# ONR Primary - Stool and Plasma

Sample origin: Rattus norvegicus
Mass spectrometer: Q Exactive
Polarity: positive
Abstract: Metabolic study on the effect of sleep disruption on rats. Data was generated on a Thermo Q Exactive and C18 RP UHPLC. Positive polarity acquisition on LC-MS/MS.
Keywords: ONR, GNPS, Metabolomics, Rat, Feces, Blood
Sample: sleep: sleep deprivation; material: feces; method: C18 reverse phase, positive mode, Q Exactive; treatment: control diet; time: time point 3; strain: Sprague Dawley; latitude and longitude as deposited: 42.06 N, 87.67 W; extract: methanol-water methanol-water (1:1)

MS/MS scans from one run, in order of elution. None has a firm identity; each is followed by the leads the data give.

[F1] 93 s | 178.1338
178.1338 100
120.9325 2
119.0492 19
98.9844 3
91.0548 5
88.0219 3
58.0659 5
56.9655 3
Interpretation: Ion formula probably C10H16N3+.

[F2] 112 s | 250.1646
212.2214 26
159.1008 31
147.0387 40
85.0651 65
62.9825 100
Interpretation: Ion formula probably C11H24NO5+. A better scan would help confirm this.

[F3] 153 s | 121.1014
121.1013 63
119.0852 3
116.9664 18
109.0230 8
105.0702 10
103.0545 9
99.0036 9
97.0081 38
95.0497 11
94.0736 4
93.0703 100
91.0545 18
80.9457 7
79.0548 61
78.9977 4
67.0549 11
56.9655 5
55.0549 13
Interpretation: Ion C9H13+, likely [M+H-H2O]+ of C9H14O; structure open. A better scan would help confirm this.
Peak assignments: 55.0549 C4H7+; 67.0549 C5H7+; 79.0548 C6H7+; 91.0545 C7H7+; 93.0703 C7H9+; 105.0702 C8H9+; 121.1013 C9H13+ precursor
Candidates for C9H14O [M+H-H2O]+, with the chance of each: cyclonona-2,6-dien-1-ol, OC1C=CCCC=CCC1: 0.05; nona-3,5,7-trien-2-ol, CC=CC=CC=CC(C)O: 0.03; none of these: 0.92

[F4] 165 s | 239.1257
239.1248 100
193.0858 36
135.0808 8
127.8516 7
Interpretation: Ion formula C11H20NaO4+; adduct and structure open. This ion alone may not settle the call.

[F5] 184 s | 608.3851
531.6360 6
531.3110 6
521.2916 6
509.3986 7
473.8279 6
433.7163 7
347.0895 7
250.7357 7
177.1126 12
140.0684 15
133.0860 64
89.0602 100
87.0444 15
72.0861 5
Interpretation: Likely HO-PEG13-OH, OCCOCCOCCOCCOCCOCCOCCOCCOCCOCCOCCOCCOCCO (C26H54O14, [M+NH4]+). Likely class: Organooxygen compounds. A better scan would help confirm this.
Peak assignments: 87.0444 C4H7O2+; 89.0602 C4H9O2+ (*CCOCCO); 133.0860 C6H13O3+ (*CCOCCOCCO); 177.1126 C8H17O4+ (*CCOCCOCCOCCO)
Candidates for C26H54O14 [M+NH4]+, with the chance of each: HO-PEG13-OH, OCCOCCOCCOCCOCCOCCOCCOCCOCCOCCOCCOCCOCCO: 0.79; none of these: 0.21

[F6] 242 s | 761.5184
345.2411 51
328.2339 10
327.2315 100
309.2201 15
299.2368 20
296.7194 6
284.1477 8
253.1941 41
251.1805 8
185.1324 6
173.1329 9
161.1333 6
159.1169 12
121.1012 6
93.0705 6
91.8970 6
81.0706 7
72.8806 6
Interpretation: Ion formula probably C44H73O10+.
Peak assignments: 81.0706 C6H9+; 93.0705 C7H9+; 121.1012 C9H13+; 159.1169 C12H15+; 161.1333 C12H17+; 173.1329 C13H17+; 185.1324 C14H17+; 251.1805 C19H23+; 299.2368 C21H31O+; 327.2315 C22H31O2+
Candidates for C22H36O5 [2M+H]+, with the chance of each: Dinorhyocholic acid, CC(C(=O)O)C1CCC2C3C(O)C(O)C4CC(O)CCC4(C)C3CCC12C: 0.30; Dinoravicholic acid, CC(C(=O)O)C1C(O)CC2C3C(O)CC4CC(O)CCC4(C)C3CCC21C: 0.11; none of these: 0.59

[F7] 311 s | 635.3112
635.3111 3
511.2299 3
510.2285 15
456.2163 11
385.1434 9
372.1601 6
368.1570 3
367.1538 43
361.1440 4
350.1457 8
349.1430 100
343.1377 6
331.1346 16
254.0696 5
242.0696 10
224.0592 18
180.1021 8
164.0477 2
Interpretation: Ranked ion formulas (unconfirmed): C39H43N2O6+ (91% of fragment height).

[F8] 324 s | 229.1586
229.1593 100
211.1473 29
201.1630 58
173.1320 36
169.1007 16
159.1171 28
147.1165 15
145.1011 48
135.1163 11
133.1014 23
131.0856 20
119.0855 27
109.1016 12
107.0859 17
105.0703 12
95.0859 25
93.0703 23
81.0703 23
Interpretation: Ion formula C16H21O+; adduct and structure open.
Peak assignments: 81.0703 C6H9+; 93.0703 C7H9+; 95.0859 C7H11+; 105.0703 C8H9+; 107.0859 C8H11+; 109.1016 C8H13+; 119.0855 C9H11+; 131.0856 C10H11+; 133.1014 C10H13+; 135.1163 C10H15+; 145.1011 C11H13+; 147.1165 C11H15+; 159.1171 C12H15+; 169.1007 C13H13+; 173.1320 C13H17+; 229.1593 C16H21O+ precursor
